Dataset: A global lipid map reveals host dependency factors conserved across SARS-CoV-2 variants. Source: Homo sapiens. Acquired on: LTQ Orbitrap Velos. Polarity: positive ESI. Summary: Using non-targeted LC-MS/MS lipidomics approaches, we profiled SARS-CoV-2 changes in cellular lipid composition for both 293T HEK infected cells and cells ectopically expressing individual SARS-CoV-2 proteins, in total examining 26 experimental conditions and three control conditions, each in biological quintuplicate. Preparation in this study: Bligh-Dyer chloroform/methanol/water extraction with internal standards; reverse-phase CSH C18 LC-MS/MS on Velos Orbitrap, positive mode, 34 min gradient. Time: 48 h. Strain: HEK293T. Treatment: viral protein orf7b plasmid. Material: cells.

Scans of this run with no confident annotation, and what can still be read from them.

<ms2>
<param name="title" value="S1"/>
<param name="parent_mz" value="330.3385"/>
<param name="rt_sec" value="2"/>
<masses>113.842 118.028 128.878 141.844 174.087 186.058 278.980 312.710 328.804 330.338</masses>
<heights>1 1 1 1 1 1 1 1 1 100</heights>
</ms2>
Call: Ion formula probably C20H44NO2+.

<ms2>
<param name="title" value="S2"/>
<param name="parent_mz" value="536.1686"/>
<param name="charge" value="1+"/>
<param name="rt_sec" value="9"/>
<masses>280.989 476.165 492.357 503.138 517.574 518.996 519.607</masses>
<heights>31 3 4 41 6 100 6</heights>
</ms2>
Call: Reads as siloxane background ion. This scan alone may not settle the call.

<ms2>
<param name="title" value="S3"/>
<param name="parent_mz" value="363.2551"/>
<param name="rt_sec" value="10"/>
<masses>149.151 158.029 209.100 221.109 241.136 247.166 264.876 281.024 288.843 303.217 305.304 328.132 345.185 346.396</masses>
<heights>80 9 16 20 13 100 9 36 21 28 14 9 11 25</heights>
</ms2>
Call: Ion formula probably C22H35O4+. This scan alone may not settle the call. Some main peaks are unassigned, so the spectrum may be mixed.
